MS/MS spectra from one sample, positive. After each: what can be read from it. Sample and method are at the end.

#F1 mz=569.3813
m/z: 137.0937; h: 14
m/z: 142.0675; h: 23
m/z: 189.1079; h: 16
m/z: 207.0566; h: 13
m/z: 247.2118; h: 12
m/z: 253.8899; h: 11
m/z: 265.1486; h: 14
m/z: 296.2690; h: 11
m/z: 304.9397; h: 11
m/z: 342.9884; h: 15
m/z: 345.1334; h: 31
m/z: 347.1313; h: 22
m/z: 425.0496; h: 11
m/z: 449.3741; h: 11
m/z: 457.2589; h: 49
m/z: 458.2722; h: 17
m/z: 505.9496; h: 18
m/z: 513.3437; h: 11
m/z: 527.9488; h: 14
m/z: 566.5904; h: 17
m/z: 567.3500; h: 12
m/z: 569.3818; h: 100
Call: Ion formula probably C33H54NaO6+. Some main peaks are unassigned, so the spectrum may be mixed. Observed at 9.9 min.

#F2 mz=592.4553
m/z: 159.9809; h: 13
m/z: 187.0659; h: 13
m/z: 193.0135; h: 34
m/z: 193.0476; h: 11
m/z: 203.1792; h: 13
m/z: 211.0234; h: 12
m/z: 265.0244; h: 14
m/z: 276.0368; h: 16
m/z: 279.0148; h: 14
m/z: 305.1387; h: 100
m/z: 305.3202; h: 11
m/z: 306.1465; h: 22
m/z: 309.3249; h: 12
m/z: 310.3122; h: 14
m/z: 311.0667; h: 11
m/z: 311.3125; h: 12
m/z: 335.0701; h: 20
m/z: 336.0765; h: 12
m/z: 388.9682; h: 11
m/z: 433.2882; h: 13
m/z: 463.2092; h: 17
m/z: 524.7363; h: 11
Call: Ion formula probably C35H62NO6+. Estimated probability 0.79. Observed at 9.9 min.
Assigned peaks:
310.3122: C20H40NO+
305.3202: C22H41+
305.1387: C17H21O5+
211.0234: C9H7O6+
203.1792: C15H23+
193.0135: C9H5O5+

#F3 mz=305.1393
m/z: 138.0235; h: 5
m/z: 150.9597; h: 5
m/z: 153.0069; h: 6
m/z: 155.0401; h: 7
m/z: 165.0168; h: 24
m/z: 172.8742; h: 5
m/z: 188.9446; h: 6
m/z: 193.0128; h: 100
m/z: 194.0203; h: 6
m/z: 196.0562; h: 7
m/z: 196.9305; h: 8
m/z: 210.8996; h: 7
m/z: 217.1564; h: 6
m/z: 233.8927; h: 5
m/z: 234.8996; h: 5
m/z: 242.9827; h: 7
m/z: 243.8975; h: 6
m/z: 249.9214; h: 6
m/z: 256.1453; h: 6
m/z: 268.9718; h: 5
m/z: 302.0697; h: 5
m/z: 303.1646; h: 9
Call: Ion formula probably C17H21O5+. May be an in-source fragment. Estimated probability 0.87. Observed at 9.9 min.
Assigned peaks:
193.0128: C9H5O5+

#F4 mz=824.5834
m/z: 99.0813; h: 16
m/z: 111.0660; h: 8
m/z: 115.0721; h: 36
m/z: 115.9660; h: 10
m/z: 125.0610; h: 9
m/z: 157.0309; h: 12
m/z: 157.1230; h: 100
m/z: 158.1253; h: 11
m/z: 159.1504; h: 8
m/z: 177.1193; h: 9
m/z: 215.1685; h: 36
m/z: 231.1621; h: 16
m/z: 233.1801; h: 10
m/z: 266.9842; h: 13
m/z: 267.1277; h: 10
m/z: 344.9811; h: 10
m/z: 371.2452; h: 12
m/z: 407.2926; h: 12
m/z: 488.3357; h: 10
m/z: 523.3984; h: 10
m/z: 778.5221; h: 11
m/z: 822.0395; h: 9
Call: Small ions: 159.1504 C8H19N2O+, 125.0610 C7H9O2+, 99.0813 C6H11O+. Observed at 9.9 min.

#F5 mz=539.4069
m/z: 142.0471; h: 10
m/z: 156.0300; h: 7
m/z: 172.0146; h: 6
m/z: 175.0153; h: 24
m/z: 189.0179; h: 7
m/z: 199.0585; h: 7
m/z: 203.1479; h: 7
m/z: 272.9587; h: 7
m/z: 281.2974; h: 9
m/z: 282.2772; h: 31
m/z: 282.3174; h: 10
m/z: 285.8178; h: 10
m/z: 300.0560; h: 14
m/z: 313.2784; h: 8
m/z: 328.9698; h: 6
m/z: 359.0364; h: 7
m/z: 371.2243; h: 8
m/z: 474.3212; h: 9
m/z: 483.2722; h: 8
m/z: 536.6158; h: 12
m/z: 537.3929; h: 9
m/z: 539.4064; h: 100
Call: Ion formula probably C33H56NaO4+. Another ion of the same compound would help confirm this. Observed at 10.0 min.

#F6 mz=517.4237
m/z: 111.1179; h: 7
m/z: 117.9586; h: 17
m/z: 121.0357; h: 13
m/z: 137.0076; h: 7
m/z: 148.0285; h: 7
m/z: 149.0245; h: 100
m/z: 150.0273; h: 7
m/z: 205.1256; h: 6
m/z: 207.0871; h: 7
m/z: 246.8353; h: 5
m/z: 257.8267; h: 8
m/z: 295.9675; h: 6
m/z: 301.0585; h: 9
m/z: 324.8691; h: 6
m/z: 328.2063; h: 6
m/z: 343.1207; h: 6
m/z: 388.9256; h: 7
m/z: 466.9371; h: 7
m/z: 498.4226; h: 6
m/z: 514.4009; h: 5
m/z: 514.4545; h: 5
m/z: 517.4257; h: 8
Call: Ion formula probably C33H57O4+. This scan alone may not settle the call. Estimated probability 0.72. Observed at 10.1 min.
Assigned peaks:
517.4257: C33H57O4+ (precursor)
149.0245: C8H5O3+
111.1179: C8H15+

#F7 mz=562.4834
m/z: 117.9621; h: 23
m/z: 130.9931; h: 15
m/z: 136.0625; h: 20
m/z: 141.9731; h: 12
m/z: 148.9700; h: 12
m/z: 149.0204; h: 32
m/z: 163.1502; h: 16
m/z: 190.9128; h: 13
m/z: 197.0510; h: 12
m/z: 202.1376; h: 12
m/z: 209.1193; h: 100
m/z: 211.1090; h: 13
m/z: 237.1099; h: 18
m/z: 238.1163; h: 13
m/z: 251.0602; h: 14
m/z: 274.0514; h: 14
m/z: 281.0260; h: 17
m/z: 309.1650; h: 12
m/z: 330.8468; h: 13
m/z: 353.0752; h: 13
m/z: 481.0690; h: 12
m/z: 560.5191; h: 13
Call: Ion formula probably C35H64NO4+. Some main peaks are unassigned, so the spectrum may be mixed. Observed at 10.1 min.

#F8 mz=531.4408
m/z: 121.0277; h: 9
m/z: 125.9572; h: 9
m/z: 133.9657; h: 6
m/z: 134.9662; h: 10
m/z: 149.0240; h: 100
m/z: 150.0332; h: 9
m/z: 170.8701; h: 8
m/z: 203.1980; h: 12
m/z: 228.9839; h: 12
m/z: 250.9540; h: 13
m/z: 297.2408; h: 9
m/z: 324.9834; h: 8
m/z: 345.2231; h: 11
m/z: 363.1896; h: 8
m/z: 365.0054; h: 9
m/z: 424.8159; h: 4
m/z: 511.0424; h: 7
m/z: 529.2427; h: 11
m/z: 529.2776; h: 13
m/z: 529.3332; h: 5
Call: Ion formula probably C34H59O4+. Estimated probability 0.68. Observed at 10.2 min.
Assigned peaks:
297.2408: C18H33O3+
149.0240: C8H5O3+
121.0277: C7H5O2+

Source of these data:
Instrument: maXis
Study design: Oculina patagonica corals and the pathogens Vibrio mediterranei and Vibrio coralliilyticus were studied alone and together, in petri-dish cultures and in coral experiments at 20 and 28 °C. Corals were uninfected, infected, or exposed to vibrios enclosed in dialysis membranes. The aim was to see how Vibrio competition changes coral metabolomes.
Method: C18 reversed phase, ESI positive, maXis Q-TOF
Run type: blank
Dataset: Metabolomes from O. patagonica - V. mediterranei - V. coralliilyticus co-cultures
Keywords: Coral, vibrio, Coral bleaching
